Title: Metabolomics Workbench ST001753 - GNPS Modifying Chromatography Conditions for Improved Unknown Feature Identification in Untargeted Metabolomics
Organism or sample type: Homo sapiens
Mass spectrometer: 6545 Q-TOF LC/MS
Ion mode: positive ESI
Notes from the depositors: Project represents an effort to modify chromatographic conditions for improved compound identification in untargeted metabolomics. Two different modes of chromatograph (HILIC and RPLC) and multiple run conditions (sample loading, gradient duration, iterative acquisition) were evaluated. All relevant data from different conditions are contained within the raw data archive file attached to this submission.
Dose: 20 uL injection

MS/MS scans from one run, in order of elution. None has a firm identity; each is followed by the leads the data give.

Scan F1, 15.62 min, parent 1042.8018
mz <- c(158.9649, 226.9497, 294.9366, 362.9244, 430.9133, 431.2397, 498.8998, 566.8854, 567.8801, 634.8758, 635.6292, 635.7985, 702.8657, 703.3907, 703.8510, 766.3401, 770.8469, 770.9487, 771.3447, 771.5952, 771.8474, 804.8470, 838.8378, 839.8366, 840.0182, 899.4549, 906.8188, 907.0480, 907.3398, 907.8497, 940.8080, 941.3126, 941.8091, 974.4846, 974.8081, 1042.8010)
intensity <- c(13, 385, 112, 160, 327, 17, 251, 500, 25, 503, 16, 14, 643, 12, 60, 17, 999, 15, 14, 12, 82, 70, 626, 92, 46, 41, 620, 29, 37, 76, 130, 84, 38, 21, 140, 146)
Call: Reads as salt cluster ion (C15H13O28F3Na15+). (p = 0.73)

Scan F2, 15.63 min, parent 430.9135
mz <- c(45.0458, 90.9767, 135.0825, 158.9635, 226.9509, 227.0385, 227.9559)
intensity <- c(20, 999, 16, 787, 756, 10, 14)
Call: Reads as salt cluster ion (C6H6O12Na7+). (p = 0.84)

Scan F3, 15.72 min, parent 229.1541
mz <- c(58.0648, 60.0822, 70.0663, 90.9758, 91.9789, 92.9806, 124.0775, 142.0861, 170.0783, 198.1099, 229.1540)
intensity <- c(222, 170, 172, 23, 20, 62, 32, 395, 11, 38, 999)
annotation <- c("C3H8N+", NA, "C4H8N+", NA, NA, NA, NA, "C7H12NO2+ loss of C4H9NO", NA, NA, "C11H21N2O3+ (precursor)")
Call: [M]+ of C11H21N2O3; best candidate, uncertain: Tmap, CC(C(=O)N1CCCC1C(=O)[O-])[N+](C)(C)C. Likely class: Carboxylic acids and derivatives. (p = 0.69).
Chance of each structure for C11H20N2O3 [M]+: 0.69 Tmap, CC(C(=O)N1CCCC1C(=O)[O-])[N+](C)(C)C; 0.31 none of these

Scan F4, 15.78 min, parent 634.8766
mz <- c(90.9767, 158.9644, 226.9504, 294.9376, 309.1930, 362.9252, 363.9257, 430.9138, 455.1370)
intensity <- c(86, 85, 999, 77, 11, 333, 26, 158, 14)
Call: Likely inorganic or metal-containing ion. (p = 0.80)

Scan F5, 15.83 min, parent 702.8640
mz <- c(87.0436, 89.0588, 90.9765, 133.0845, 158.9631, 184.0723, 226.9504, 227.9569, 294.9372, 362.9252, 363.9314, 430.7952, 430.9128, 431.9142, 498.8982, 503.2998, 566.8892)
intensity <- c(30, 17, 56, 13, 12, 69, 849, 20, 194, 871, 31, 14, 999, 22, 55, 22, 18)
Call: Reads as salt cluster ion (C10H10O20Na11+). (p = 0.89)

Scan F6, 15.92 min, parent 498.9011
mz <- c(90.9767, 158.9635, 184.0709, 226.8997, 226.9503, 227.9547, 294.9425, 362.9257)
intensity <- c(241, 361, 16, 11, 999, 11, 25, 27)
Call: Likely inorganic or metal-containing ion. (p = 0.80)

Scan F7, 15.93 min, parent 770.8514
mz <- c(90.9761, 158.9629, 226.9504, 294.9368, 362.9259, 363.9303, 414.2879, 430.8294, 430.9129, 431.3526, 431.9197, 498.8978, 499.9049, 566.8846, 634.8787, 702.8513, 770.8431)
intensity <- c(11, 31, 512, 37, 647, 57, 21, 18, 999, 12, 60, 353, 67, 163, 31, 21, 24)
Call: Reads as salt cluster ion (C11H7O18F6Na10+). (p = 0.90)

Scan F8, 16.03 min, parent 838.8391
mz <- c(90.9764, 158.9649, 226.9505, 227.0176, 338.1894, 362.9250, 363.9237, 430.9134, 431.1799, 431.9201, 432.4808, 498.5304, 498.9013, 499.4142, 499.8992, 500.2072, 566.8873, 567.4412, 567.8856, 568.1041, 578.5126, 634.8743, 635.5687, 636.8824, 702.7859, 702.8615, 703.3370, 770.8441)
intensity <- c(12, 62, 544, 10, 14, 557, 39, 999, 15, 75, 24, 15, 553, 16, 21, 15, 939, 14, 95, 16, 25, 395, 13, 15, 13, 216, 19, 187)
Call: Reads as salt cluster ion (C12H8O20F6Na11+). (p = 0.92)

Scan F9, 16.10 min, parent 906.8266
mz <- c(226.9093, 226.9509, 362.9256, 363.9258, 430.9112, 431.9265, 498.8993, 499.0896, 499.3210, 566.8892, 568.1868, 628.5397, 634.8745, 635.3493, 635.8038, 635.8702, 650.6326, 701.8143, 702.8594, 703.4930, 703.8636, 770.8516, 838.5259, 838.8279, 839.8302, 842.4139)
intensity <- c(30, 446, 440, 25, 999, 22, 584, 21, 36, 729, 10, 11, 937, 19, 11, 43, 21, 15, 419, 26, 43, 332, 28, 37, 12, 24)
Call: Reads as salt cluster ion (C13H13O26Na14+). (p = 0.70)

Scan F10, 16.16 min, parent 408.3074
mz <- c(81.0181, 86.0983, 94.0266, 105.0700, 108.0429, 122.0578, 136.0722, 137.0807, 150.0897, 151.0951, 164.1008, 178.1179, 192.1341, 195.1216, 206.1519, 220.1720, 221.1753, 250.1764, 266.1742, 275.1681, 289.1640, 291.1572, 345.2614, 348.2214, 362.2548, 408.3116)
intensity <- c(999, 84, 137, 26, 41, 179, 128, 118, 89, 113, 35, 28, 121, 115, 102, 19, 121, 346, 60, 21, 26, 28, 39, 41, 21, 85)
annotation <- c("CH5O4+", NA, NA, NA, NA, NA, NA, "C5H13O4+", NA, NA, NA, NA, NA, NA, NA, NA, "C11H25O4+", NA, "C15H24NO3+", NA, NA, NA, NA, NA, NA, "C24H42NO4+ (precursor)")
Call: Best ion formula, uncertain: C24H42NO4+. The call may need more than this one scan. (p = 0.53).
Chance of each structure for C24H38O4 [M+NH4]+: 0.12 Apocholic acid, CC(CCC(=O)O)C1CCC2=C3CCC4CC(O)CCC4(C)C3CC(O)C21C; 0.07 7alpha-hydroxy-3-oxo-5beta-cholan-24-oate, CC(CCC(=O)O)C1CCC2C3C(O)CC4CC(=O)CCC4(C)C3CCC12C; 0.81 none of these

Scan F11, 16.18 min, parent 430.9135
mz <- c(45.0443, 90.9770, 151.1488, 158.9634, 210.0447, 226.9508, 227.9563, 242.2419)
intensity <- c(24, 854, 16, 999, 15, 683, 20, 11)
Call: Reads as salt cluster ion (C6H6O12Na7+). (p = 0.84)

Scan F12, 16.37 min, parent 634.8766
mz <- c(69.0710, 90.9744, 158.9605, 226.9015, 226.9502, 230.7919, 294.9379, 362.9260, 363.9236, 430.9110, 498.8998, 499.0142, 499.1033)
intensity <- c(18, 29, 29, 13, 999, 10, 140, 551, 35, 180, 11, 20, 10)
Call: Likely inorganic or metal-containing ion. (p = 0.80)

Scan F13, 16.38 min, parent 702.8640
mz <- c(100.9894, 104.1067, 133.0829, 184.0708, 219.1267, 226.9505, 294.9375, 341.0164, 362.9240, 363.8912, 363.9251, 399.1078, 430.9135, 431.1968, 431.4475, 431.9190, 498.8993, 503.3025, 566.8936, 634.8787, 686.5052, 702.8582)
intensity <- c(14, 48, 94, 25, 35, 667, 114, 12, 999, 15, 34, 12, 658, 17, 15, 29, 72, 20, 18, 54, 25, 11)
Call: Reads as salt cluster ion (C10O10F15Na6+). (p = 0.83)

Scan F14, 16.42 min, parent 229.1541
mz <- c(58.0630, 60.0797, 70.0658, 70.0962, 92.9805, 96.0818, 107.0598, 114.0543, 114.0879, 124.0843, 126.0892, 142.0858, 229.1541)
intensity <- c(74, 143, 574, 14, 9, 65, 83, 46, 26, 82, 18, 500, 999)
annotation <- c(NA, "C3H10N+", "C4H8N+", NA, NA, "C6H10N+", "C6H7N2+", "C5H8NO2+", NA, NA, NA, "C7H12NO2+ loss of C4H9NO", "C11H21N2O3+ (precursor)")
Call: [M]+ of C11H21N2O3; best candidate, uncertain: Tmap, CC(C(=O)N1CCCC1C(=O)[O-])[N+](C)(C)C. Likely class: Carboxylic acids and derivatives. (p = 0.68).
Chance of each structure for C11H20N2O3 [M]+: 0.68 Tmap, CC(C(=O)N1CCCC1C(=O)[O-])[N+](C)(C)C; 0.32 none of these

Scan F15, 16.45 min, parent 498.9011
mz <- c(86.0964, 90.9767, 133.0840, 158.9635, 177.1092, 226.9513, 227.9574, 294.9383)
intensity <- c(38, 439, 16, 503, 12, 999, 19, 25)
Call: Reads as salt cluster ion (C7H3O10F6Na6+). (p = 0.96)

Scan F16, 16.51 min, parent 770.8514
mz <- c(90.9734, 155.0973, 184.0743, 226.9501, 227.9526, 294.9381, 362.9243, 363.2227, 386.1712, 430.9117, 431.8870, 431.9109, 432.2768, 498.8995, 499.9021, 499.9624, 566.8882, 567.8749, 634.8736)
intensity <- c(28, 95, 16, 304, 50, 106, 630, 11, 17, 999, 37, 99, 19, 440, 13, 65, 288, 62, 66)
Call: Reads as salt cluster ion (C11H7O18F6Na10+). (p = 0.90)
